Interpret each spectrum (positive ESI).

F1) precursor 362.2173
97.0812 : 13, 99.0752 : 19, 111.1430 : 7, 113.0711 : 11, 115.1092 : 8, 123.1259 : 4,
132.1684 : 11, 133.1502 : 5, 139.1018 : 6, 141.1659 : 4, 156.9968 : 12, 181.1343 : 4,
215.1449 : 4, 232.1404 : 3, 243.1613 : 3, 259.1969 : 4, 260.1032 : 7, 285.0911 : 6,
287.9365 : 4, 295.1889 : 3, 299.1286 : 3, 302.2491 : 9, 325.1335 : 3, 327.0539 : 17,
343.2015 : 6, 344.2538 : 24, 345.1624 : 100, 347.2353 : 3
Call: Composition C17H32NO7+; not identified further. A better scan would help confirm this. Some main peaks are unassigned, so the spectrum may be mixed. Elutes at 11.9 min.

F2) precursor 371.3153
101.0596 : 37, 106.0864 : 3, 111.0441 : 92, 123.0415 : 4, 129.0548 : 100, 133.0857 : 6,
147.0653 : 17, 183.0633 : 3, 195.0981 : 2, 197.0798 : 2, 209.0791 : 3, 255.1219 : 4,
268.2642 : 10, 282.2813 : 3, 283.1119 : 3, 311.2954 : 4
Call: [M+H]+ of C22H42O4; best candidate, uncertain: Di(2-ethylhexyl) adipate, CCCCC(CC)COC(=O)CCCCC(=O)OCC(CC)CCCC. Likely class: Fatty Acyls. Elutes at 11.9 min.
Possible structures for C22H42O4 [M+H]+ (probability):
- Di(2-ethylhexyl) adipate, CCCCC(CC)COC(=O)CCCCC(=O)OCC(CC)CCCC, p=0.67
- Dioctyl adipate, CCCCCCCCOC(=O)CCCCC(=O)OCCCCCCCC, p=0.11
- other, p=0.22
Peak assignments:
- 101.0596 C5H9O2+
- 111.0441 C6H7O2+
- 129.0548 C6H9O3+
- 147.0653 C6H11O4+

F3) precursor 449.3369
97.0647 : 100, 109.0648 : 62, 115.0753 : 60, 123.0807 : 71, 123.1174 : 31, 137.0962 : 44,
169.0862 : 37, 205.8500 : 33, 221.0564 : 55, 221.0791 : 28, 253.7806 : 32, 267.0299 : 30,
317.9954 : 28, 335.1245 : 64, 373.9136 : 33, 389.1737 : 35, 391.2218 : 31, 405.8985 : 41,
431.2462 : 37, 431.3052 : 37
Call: Ion formula probably C26H45N2O4+. Elutes at 11.8 min.

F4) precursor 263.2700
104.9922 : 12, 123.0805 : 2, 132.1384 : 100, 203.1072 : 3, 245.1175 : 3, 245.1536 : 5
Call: Ion formula probably C14H35N2O2+. Elutes at 11.7 min.
Peak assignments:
- 132.1384 C7H18NO+

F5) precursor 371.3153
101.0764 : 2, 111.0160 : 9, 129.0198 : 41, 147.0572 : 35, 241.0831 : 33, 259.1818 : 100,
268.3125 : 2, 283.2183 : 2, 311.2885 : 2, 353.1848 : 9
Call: Composition C22H43O4+; not identified further. A better scan would help confirm this. Some main peaks are unassigned, so the spectrum may be mixed. Elutes at 11.9 min.

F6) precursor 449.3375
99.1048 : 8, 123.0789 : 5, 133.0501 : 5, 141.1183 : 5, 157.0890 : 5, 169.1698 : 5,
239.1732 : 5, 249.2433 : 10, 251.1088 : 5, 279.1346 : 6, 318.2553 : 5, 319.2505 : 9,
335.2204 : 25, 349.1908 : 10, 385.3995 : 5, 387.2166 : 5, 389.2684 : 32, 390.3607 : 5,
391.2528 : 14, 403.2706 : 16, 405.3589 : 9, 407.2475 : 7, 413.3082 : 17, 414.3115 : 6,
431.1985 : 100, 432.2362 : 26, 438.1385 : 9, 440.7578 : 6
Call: Ion formula probably C26H45N2O4+. A better scan would help confirm this. Some main peaks are unassigned, so the spectrum may be mixed. Elutes at 12.0 min.

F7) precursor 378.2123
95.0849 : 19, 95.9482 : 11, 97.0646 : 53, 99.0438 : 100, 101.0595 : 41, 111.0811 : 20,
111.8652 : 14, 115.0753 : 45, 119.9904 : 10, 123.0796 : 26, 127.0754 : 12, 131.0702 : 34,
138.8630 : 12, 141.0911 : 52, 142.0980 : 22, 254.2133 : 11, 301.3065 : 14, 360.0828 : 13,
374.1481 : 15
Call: Ion formula probably C17H32NO8+. This spectrum alone may not be enough to confirm it. Elutes at 11.8 min.
Peak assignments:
- 95.0849 C7H11+
- 97.0646 C6H9O+
- 99.0438 C5H7O2+
- 101.0595 C5H9O2+
- 111.0811 C7H11O+
- 115.0753 C6H11O2+
- 123.0796 C8H11O+
- 127.0754 C7H11O2+
- 131.0702 C6H11O3+
- 141.0911 C8H13O2+

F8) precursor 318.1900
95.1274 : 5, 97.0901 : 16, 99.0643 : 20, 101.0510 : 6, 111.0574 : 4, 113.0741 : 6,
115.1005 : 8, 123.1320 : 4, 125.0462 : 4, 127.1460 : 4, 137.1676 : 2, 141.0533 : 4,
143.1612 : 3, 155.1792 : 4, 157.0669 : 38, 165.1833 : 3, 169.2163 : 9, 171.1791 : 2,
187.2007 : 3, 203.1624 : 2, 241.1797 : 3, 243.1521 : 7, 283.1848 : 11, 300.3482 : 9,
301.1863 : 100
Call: Composition C15H28NO6+; not identified further. A better scan would help confirm this. Elutes at 11.6 min.

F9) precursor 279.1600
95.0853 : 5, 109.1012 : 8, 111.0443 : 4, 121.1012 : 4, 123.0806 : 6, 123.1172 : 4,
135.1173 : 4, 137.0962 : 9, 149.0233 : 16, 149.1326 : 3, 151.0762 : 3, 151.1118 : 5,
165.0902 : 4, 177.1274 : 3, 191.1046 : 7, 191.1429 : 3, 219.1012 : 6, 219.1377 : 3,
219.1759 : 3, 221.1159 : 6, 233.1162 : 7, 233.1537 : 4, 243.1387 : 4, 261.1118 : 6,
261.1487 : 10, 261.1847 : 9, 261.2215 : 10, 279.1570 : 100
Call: Composition C16H23O4+; not identified further. A better scan would help confirm this. Elutes at 11.9 min.
Possible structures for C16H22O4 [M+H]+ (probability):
- Dibutyl phthalate, CCCCOC(=O)c1ccccc1C(=O)OCCCC, p=0.10
- other, p=0.90
Peak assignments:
- 95.0853 C7H11+
- 109.1012 C8H13+
- 111.0443 C6H7O2+
- 121.1012 C9H13+
- 123.0806 C8H11O+
- 123.1172 C9H15+
- 135.1173 C10H15+
- 137.0962 C9H13O+
- 149.0233 C8H5O3+
- 149.1326 C11H17+
- 151.0762 C9H11O2+
- 151.1118 C10H15O+
- 165.0902 C10H13O2+
- 177.1274 C12H17O+
- 191.1429 C13H19O+ (C3H4O3 lost)
- 219.1012 C13H15O3+ (C3H8O lost)
- 219.1377 C14H19O2+ (C2H4O2 lost)
- 233.1162 C14H17O3+ (C2H6O lost)
- 233.1537 C15H21O2+ (CH2O2 lost)
- 243.1387 C16H19O2+ (2 H2O lost)
- 261.1487 C16H21O3+ (H2O lost)
- 279.1570 precursor

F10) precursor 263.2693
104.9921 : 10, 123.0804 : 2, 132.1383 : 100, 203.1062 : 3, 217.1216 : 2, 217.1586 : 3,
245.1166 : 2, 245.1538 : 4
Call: Ion formula probably C14H35N2O2+. Elutes at 11.9 min.
Peak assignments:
- 132.1383 C7H18NO+

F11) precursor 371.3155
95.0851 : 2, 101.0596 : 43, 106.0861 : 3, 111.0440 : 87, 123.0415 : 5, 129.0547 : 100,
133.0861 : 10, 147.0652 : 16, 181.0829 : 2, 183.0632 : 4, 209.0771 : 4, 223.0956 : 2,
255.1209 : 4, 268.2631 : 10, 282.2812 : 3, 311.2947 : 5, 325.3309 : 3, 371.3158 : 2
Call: [M+H]+ of C22H42O4; best candidate, uncertain: Di(2-ethylhexyl) adipate, CCCCC(CC)COC(=O)CCCCC(=O)OCC(CC)CCCC. Likely class: Fatty Acyls. Elutes at 11.7 min.
Possible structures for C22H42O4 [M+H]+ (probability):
- Di(2-ethylhexyl) adipate, CCCCC(CC)COC(=O)CCCCC(=O)OCC(CC)CCCC, p=0.67
- Dioctyl adipate, CCCCCCCCOC(=O)CCCCC(=O)OCCCCCCCC, p=0.11
- other, p=0.22
Peak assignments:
- 101.0596 C5H9O2+
- 111.0440 C6H7O2+
- 129.0547 C6H9O3+
- 147.0652 C6H11O4+
- 311.2947 C20H39O2+ (C2H4O2 lost)
- 371.3158 precursor

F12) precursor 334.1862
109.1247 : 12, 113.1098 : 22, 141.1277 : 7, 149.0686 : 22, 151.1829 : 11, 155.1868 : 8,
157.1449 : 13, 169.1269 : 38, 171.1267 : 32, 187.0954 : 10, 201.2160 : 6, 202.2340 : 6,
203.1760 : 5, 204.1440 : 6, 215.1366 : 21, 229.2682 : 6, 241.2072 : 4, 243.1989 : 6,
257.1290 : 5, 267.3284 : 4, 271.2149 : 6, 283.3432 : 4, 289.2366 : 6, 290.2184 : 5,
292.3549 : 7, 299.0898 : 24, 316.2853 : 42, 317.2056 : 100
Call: Small ions: 157.1449 C7H17N4+, 141.1277 C9H17O+. Formula: undetermined. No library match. Elutes at 11.8 min.

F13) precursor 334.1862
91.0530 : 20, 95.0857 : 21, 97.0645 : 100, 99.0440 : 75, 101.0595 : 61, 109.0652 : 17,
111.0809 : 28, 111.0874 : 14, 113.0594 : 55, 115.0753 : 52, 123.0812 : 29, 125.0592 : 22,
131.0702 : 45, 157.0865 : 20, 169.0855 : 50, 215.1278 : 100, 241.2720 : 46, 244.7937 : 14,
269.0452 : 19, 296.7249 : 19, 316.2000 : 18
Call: Ion formula probably C15H28NO7+. This spectrum alone may not be enough to confirm it. Elutes at 11.8 min.
Peak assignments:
- 95.0857 C7H11+
- 97.0645 C6H9O+
- 99.0440 C5H7O2+
- 101.0595 C5H9O2+
- 109.0652 C7H9O+
- 111.0809 C7H11O+
- 113.0594 C6H9O2+
- 115.0753 C6H11O2+
- 123.0812 C8H11O+
- 125.0592 C7H9O2+
- 131.0702 C6H11O3+
- 157.0865 C8H13O3+
- 169.0855 C9H13O3+
- 215.1278 C11H19O4+

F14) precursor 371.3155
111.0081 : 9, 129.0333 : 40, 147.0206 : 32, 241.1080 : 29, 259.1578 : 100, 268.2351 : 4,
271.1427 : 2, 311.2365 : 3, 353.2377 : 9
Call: Composition C22H43O4+; not identified further. A better scan would help confirm this. Some main peaks are unassigned, so the spectrum may be mixed. Elutes at 11.7 min.

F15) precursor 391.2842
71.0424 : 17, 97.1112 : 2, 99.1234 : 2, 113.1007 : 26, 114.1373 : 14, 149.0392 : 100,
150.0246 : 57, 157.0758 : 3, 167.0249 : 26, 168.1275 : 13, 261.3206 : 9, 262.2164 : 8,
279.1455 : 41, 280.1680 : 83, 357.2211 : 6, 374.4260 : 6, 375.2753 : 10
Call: Ion formula probably C24H39O4+. Some main peaks are unassigned, so the spectrum may be mixed. Elutes at 12.0 min.

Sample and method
Mass spectrometer: LTQ Velos ETD
Study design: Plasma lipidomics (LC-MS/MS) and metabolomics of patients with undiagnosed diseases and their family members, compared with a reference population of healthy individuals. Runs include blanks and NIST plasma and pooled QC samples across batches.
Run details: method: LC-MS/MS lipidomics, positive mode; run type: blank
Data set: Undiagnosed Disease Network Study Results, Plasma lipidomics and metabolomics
